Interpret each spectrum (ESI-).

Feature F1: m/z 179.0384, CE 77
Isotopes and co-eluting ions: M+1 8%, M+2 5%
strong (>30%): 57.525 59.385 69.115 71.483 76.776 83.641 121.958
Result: Tentative composition C6H11O4S-. A better scan would help confirm this. Some main peaks are unassigned, so the spectrum may be mixed. Observed at 560 s.

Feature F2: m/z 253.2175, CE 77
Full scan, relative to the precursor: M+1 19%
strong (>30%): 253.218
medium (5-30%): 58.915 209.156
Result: Likely formula C16H30O2 ([M-H]-, ion C16H29O2-). A better scan would help confirm this. Observed at 556 s.
Fragment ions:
209.156 C13H21O2- loss of C3H8
253.218 C16H29O2- (precursor)

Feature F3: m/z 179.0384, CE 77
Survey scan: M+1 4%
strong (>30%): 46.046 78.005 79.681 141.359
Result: Composition C6H11O4S-; not identified further. A better scan would help confirm this. Some main peaks are unassigned, so the spectrum may be mixed. Observed at 556 s.

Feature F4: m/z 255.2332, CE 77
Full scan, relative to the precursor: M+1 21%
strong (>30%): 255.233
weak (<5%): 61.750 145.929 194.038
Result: Composition C16H31O2-; not identified further. A better scan would help confirm this. Observed at 556 s.

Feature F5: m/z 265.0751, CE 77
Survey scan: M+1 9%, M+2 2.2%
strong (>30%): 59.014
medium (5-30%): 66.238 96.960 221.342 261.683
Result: Likely formula C10H18O6S ([M-H]-, ion C10H17O6S-). A better scan would help confirm this. Observed at 559 s.
Fragment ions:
59.014 C2H3O2-
96.960 HO4S- loss of C10H16O2

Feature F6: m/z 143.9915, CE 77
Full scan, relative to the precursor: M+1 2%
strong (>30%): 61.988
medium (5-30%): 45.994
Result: Probably not a sample metabolite as such: salt cluster ion, C2H3NO5Na-. Observed at 559 s.

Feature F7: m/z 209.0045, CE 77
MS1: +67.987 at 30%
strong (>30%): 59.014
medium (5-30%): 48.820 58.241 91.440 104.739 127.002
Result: Probably not a sample metabolite as such: salt cluster ion, C5H7O6Na2-. Observed at 559 s.

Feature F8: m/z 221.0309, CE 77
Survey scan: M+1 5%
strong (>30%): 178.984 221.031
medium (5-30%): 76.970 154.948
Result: Reads as inorganic or metal-containing ion. Observed at 559 s.

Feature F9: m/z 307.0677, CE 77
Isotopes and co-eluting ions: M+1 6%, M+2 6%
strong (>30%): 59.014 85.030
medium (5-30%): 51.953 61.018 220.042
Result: Tentative composition C11H15O10-. A better scan would help confirm this. Observed at 559 s.
Fragment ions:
59.014 C2H3O2-
85.030 C4H5O2-
Chance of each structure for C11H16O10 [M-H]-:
9% diacetyl 2-(2,3-dihydroxypropoxy)-3-hydroxybutanedioate, CC(=O)OC(=O)C(O)C(OCC(O)CO)C(=O)OC(C)=O
3% C=C(CC(=O)O)C(=O)OC(C(=O)O)C(O)C(O)C(O)CO
3% CC(=O)OC(C(=O)O)C(OC(C)=O)C(=O)OC(CO)CO
85% none of these

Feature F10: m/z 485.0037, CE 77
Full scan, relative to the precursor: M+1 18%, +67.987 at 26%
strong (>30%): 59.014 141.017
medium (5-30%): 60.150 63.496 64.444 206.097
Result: Probably not a sample metabolite as such: salt cluster ion, C12H18O12Na4K-. A better scan would help confirm this. Observed at 561 s.

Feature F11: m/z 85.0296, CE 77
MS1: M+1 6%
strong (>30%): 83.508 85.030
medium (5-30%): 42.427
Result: Tentative composition C4H5O2-. A better scan would help confirm this. Observed at 558 s.

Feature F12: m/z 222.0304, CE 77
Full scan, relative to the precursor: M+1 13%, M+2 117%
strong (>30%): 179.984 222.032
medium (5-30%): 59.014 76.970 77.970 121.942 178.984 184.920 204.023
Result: Reads as inorganic or metal-containing ion. Observed at 560 s.

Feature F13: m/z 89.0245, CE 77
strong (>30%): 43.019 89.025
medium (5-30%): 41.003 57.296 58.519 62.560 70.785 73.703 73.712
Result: Composition C3H5O3-; not identified further. Observed at 560 s.

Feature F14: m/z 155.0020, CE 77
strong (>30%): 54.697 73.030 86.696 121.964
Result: Tentative composition C3H7O5S-. A better scan would help confirm this. Observed at 560 s.

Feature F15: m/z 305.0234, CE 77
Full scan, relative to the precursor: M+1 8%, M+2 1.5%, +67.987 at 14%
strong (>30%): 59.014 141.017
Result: Probably not a sample metabolite as such: salt cluster ion, C8H12O8Na3-. Observed at 561 s.

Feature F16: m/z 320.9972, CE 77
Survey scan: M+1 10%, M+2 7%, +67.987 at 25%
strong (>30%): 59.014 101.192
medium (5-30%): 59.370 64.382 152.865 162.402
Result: Probably not a sample metabolite as such: salt cluster ion, C8H12O8Na2K-. A better scan would help confirm this. Observed at 561 s.

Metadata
Source: Escherichia coli
Mass spectrometer: Thermo Orbitrap Exploris 240
Run details: dose: 4x MIC; strain: clinical isolate; time: 0 h; material: bacterial cell pellet
Project: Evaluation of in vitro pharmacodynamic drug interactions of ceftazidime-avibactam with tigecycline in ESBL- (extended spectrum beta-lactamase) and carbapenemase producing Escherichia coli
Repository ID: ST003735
